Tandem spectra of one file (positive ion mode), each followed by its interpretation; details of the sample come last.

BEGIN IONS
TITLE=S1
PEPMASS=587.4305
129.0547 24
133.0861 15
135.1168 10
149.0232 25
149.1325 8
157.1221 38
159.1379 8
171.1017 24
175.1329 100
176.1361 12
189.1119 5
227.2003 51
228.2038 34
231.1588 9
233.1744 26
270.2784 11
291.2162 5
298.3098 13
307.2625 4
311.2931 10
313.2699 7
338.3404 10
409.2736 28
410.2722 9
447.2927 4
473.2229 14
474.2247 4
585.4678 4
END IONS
Fragments with one fitting formula: 149.1325 C11H17+, 135.1168 C10H15+. RT = 2917 s

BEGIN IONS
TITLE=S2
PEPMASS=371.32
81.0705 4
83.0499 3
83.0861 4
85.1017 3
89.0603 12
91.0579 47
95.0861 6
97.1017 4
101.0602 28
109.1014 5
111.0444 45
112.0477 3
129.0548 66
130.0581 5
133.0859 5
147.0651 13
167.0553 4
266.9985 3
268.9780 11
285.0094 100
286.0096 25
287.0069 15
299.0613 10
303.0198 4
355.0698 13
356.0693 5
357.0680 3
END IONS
Reads as siloxane background ion. RT = 2919 s

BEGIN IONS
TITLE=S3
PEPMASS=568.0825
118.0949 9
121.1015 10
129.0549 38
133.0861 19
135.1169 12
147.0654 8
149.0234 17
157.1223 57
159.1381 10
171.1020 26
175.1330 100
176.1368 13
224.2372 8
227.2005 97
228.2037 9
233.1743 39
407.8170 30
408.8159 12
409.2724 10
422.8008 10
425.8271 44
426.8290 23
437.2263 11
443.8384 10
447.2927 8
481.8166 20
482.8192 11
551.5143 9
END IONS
Fragments with one fitting formula: 135.1169 C10H15+, 129.0549 C6H9O3+, 121.1015 C9H13+. RT = 2920 s

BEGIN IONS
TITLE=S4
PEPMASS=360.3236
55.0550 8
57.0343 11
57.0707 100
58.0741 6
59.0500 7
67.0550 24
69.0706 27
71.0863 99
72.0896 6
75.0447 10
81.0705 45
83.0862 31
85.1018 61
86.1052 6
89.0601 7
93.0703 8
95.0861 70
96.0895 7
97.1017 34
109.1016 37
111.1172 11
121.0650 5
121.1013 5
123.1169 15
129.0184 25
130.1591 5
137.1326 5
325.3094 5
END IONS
Fragments with one fitting formula: 137.1326 C10H17+, 123.1169 C9H15+, 121.1013 C9H13+, 111.1172 C8H15+, 109.1016 C8H13+, 97.1017 C7H13+, 95.0861 C7H11+, 93.0703 C7H9+, 89.0601 C4H9O2+, 85.1018 C6H13+, 83.0862 C6H11+, 81.0705 C6H9+, 75.0447 C3H7O2+, 71.0863 C5H11+, 69.0706 C5H9+, 67.0550 C5H7+, 59.0500 C3H7O+, 57.0707 C4H9+, 57.0343 C3H5O+, 55.0550 C4H7+. RT = 2920 s

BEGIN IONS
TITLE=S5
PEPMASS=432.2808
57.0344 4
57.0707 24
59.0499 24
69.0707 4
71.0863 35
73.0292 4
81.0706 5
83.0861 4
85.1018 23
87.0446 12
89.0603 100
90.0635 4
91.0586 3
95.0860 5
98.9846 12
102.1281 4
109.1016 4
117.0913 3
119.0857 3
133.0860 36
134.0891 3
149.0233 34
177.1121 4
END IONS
Fragments with one fitting formula: 95.0860 C7H11+, 89.0603 C4H9O2+, 87.0446 C4H7O2+, 85.1018 C6H13+, 71.0863 C5H11+, 59.0499 C3H7O+, 57.0707 C4H9+. RT = 2928 s

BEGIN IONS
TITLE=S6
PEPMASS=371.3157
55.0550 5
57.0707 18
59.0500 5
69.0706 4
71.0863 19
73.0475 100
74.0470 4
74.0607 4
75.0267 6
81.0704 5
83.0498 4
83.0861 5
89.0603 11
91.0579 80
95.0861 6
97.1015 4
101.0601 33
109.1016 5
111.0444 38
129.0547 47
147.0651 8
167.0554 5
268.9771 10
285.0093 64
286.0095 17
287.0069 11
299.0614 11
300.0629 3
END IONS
Fragments with one fitting formula: 111.0444 C6H7O2+, 101.0601 C5H9O2+, 95.0861 C7H11+, 89.0603 C4H9O2+, 81.0704 C6H9+, 71.0863 C5H11+, 59.0500 C3H7O+, 57.0707 C4H9+. RT = 2930 s

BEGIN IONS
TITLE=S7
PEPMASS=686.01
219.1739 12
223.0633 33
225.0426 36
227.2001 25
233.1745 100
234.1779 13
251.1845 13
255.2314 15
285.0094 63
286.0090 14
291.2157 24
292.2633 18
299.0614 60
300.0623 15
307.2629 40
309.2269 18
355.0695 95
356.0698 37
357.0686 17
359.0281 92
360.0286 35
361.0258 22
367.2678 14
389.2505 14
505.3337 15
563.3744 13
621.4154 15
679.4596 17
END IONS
Reads as siloxane background ion. RT = 2939 s

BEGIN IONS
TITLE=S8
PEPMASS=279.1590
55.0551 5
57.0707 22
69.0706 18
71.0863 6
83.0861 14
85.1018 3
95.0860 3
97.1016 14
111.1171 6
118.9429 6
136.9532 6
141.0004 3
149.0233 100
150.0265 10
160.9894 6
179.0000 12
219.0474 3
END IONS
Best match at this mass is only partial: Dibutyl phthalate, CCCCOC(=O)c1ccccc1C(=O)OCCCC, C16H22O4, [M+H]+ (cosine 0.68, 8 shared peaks). Fragments with one fitting formula: 111.1171 C8H15+, 97.1016 C7H13+, 83.0861 C6H11+, 71.0863 C5H11+, 69.0706 C5H9+, 57.0707 C4H9+. RT = 2948 s

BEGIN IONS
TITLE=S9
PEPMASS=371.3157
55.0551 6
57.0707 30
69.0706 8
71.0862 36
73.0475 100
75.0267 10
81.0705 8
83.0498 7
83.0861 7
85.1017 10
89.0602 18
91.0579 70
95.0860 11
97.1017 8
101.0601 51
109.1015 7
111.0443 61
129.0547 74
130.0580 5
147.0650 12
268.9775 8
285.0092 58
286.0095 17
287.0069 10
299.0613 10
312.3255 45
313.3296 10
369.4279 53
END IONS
Fragments with one fitting formula: 111.0443 C6H7O2+, 109.1015 C8H13+, 101.0601 C5H9O2+, 97.1017 C7H13+, 95.0860 C7H11+, 89.0602 C4H9O2+, 85.1017 C6H13+, 83.0861 C6H11+, 83.0498 C5H7O+, 81.0705 C6H9+, 71.0862 C5H11+, 69.0706 C5H9+, 57.0707 C4H9+, 55.0551 C4H7+. RT = 2952 s

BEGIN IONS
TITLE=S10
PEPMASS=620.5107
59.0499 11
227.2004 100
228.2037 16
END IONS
Fragments with one fitting formula: 59.0499 C3H7O+. RT = 2954 s

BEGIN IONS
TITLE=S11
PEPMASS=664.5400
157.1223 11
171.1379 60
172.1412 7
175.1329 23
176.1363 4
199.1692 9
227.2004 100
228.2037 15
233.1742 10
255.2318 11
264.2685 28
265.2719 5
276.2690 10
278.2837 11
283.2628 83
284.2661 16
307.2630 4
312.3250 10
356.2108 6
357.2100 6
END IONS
Unassigned. RT = 2959 s

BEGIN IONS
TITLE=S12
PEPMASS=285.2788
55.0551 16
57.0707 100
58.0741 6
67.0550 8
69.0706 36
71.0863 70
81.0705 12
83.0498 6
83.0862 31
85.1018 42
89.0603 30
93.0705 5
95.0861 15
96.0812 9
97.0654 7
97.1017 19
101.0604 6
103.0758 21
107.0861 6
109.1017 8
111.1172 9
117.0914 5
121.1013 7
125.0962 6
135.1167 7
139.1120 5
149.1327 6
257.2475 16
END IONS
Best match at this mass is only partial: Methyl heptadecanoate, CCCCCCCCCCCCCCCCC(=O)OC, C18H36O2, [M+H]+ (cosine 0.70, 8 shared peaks). Fragments with one fitting formula: 111.1172 C8H15+, 103.0758 C5H11O2+, 101.0604 C5H9O2+, 97.1017 C7H13+, 89.0603 C4H9O2+, 85.1018 C6H13+, 83.0862 C6H11+, 83.0498 C5H7O+, 81.0705 C6H9+, 71.0863 C5H11+, 69.0706 C5H9+, 67.0550 C5H7+, 57.0707 C4H9+, 55.0551 C4H7+. RT = 2960 s

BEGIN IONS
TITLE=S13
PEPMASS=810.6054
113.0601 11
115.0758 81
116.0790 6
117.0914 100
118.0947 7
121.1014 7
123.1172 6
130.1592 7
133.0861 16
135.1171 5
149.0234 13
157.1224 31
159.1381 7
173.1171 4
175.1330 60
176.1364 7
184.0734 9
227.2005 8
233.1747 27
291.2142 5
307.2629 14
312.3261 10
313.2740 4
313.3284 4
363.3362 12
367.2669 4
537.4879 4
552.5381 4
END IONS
Fragments with one fitting formula: 130.1592 C8H20N+, 123.1172 C9H15+, 121.1014 C9H13+, 117.0914 C6H13O2+, 115.0758 C6H11O2+, 113.0601 C6H9O2+. RT = 2962 s

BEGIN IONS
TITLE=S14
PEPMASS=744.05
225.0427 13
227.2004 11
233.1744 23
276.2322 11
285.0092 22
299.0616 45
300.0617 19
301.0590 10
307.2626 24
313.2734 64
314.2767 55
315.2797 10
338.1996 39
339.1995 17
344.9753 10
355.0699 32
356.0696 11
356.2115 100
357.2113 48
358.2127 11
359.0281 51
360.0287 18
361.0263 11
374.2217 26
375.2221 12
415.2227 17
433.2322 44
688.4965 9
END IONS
Reads as siloxane background ion. This scan alone may not settle the call. RT = 2966 s

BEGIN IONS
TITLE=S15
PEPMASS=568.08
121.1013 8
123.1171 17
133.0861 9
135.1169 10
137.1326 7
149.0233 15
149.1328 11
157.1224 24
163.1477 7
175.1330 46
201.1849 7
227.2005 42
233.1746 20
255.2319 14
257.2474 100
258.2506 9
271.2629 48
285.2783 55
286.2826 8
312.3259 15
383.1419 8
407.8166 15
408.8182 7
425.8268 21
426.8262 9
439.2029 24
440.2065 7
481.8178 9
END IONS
Fragments with one fitting formula: 149.1328 C11H17+, 137.1326 C10H17+, 135.1169 C10H15+, 123.1171 C9H15+, 121.1013 C9H13+. RT = 2967 s

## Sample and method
Source: Theonella swinhoei
MS platform: Q Exactive
Preparation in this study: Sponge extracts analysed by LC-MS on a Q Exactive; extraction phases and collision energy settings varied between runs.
Project: Theonella swinhoei (white chemotype)
